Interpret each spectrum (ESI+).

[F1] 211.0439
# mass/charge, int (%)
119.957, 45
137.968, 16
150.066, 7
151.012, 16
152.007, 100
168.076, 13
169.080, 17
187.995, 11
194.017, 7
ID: Formula candidates: C6H16BrN2O+, score 0.13. RT = 7.1 min

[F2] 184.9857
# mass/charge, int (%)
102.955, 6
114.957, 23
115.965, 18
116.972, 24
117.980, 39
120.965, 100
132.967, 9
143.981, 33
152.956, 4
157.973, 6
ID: Reads as inorganic or metal-containing ion. RT = 7.2 min

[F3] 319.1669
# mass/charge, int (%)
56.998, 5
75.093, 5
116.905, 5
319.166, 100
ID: Tentative composition C20H24NaO2+. RT = 7.2 min

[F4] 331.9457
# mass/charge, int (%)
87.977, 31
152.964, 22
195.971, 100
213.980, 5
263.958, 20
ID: Reads as inorganic or metal-containing ion. RT = 9.9 min

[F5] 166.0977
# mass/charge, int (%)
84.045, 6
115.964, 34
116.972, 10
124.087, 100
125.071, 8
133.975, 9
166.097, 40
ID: Ion C8H12N3O+, likely [M+H]+ of C8H11N3O; structure open. A better scan would help confirm this. RT = 7.0 min.
Assigned peaks: 84.045 C4H6NO+ loss of C4H6N2; 124.087 C6H10N3+ loss of C2H2O; 125.071 C6H9N2O+ loss of C2H3N; 166.097 C8H12N3O+ (precursor)

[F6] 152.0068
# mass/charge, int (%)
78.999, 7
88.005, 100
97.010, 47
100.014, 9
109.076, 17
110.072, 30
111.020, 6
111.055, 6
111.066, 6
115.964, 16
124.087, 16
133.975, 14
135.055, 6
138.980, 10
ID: Tentative composition C3H3N3NaO3+. Another ion of the same compound would help confirm this. Some main peaks are unassigned, so the spectrum may be mixed. RT = 7.1 min

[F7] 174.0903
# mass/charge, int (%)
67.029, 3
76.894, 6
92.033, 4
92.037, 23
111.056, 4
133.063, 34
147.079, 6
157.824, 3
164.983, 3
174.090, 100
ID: Mass differences fit HCN to 147.079. RT = 9.6 min

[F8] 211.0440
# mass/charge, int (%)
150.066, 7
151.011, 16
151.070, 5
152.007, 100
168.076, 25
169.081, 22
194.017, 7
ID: Formula candidates: C5H8N4NaO4+, score 0.12. RT = 7.6 min

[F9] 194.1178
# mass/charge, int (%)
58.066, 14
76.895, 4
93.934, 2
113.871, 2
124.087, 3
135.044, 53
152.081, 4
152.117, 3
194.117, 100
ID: Ion C11H16NO2+, likely [M+H]+ of C11H15NO2; structure open. A better scan would help confirm this. RT = 7.0 min.
Ranked candidates for C11H15NO2 [M+H]+: 1,3-Benzodioxolylbutanamine, CCC(N)Cc1ccc2c(c1)OCO2 (9%); CNC(C)Cc1cccc(C(=O)O)c1 (in silico) (5%); not listed (86%)
Assigned peaks: 58.066 C3H8N+ loss of C8H8O2; 135.044 C8H7O2+ loss of C3H9N; 194.117 C11H16NO2+ (precursor)

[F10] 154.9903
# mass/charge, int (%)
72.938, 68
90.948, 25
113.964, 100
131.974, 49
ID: Reads as inorganic or metal-containing ion. RT = 7.0 min

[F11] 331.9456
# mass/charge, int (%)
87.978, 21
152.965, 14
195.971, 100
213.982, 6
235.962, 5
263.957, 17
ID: Reads as inorganic or metal-containing ion. RT = 9.1 min

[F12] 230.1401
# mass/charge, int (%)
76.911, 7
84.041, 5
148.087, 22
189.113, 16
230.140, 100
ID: Tentative composition C12H16N5+. RT = 8.6 min.
Assigned peaks: 148.087 C8H10N3+ loss of C4H6N2; 189.113 C10H13N4+ loss of C2H3N; 230.140 C12H16N5+ (precursor)

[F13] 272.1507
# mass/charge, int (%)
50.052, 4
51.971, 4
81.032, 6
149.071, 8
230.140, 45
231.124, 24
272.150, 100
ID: Mass differences fit C2H2O to 230.140. RT = 7.1 min

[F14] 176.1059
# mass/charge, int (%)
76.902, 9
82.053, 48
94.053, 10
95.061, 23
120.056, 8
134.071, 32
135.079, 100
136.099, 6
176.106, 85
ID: Small ions: 134.071 C7H8N3+, 120.056 C6H6N3+. RT = 8.2 min

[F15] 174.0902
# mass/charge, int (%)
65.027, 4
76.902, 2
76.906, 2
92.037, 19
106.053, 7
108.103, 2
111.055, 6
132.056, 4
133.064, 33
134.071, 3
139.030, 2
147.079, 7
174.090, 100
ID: Mass differences fit HCN to 147.079. Small ions: 134.071 C7H8N3+, 132.056 C7H6N3+. RT = 8.6 min

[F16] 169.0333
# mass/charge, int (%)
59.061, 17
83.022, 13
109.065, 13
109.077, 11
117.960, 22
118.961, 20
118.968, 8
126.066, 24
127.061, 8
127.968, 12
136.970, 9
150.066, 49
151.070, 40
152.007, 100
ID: [M+Na]+ of C3H6N4O3, probably Triuret, NC(=O)NC(=O)NC(N)=O. Some main peaks are unassigned, so the spectrum may be mixed. RT = 7.2 min

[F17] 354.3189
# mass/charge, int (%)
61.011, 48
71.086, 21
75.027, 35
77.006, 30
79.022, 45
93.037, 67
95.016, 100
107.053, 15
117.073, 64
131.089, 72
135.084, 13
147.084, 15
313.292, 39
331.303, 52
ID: Not annotated. RT = 6.9 min

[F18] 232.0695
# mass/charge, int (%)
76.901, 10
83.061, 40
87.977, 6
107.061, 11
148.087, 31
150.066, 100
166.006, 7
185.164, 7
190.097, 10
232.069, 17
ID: Small ions: 148.087 C8H10N3+, 107.061 C6H7N2+. RT = 8.4 min

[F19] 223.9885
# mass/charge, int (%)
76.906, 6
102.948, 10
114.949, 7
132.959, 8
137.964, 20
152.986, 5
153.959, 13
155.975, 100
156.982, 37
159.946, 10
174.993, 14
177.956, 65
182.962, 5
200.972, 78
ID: Reads as inorganic or metal-containing ion. RT = 7.3 min

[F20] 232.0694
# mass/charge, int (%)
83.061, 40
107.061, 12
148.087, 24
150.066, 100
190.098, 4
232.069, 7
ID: Formula candidates: C9H11N3NaO3+, score 0.14. Small ions: 148.087 C8H10N3+, 107.061 C6H7N2+, 83.061 C4H7N2+. RT = 7.8 min

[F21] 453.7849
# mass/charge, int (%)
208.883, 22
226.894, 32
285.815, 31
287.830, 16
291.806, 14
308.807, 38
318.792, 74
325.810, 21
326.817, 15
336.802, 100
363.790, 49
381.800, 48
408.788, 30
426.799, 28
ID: Reads as inorganic or metal-containing ion. RT = 10.0 min

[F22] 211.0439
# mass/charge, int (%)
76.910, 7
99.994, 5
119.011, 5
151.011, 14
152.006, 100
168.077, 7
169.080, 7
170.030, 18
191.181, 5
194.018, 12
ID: Formula candidates: C5H8N4NaO4+, score 0.24. Mass differences fit NH3 to 194.018. RT = 8.6 min

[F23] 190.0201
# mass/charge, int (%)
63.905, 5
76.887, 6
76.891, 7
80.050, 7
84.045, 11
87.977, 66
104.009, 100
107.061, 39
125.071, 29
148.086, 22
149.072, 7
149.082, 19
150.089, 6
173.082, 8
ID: No annotation. RT = 9.6 min

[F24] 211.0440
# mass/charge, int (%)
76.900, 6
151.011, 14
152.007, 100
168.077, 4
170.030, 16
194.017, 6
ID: Formula candidates: C5H8N4NaO4+, score 0.17. RT = 8.1 min

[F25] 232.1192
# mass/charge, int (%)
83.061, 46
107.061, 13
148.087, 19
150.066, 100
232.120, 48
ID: Tentative composition C11H14N5O+. This spectrum alone may not be enough to confirm it. RT = 7.8 min.
Assigned peaks: 83.061 C4H7N2+ loss of C7H7N3O; 107.061 C6H7N2+ loss of C5H7N3O; 148.087 C8H10N3+ loss of C3H4N2O; 150.066 C7H8N3O+ loss of C4H6N2; 232.120 C11H14N5O+ (precursor)

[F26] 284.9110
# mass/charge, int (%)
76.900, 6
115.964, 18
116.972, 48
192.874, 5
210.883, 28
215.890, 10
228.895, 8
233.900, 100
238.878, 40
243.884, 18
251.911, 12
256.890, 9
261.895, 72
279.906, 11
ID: Reads as inorganic or metal-containing ion. RT = 7.0 min

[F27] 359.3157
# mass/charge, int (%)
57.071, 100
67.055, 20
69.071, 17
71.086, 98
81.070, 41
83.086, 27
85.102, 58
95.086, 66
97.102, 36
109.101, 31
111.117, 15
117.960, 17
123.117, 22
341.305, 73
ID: Likely the lipid MG 18:0 (C21H42O4, [M+H]+). RT = 6.9 min.
Assigned peaks: 57.071 C4H9+; 67.055 C5H7+; 69.071 C5H9+; 71.086 C5H11+; 81.070 C6H9+; 83.086 C6H11+; 85.102 C6H13+; 95.086 C7H11+; 97.102 C7H13+; 109.101 C8H13+; 111.117 C8H15+; 123.117 C9H15+; 341.305 C21H41O3+ loss of H2O

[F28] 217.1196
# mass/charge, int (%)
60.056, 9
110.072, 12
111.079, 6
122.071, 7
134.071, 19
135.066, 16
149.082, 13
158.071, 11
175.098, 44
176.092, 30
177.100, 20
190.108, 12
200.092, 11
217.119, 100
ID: Tentative composition C10H13N6+. RT = 10.0 min.
Assigned peaks: 110.072 C5H8N3+ loss of C5H5N3; 122.071 C6H8N3+ loss of C4H5N3; 134.071 C7H8N3+ loss of C3H5N3; 135.066 C6H7N4+ loss of C4H6N2; 149.082 C7H9N4+ loss of C3H4N2; 158.071 C9H8N3+ loss of CH5N3; 175.098 C9H11N4+ loss of CH2N2; 176.092 C8H10N5+ loss of C2H3N; 177.100 C8H11N5+•; 217.119 C10H13N6+ (precursor)

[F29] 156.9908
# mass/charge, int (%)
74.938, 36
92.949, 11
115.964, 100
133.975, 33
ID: Reads as inorganic or metal-containing ion. RT = 6.9 min

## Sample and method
Organism: Homo sapiens
Mass spectrometer: Q Exactive
Study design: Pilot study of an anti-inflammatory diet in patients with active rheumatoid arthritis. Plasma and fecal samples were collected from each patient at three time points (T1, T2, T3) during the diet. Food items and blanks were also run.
Extract: methanol-water (1:1)
Time: visit T2
Clinical group: rheumatoid arthritis
Material: blood plasma
Method: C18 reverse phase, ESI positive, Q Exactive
Treatment: anti-inflammatory diet
Data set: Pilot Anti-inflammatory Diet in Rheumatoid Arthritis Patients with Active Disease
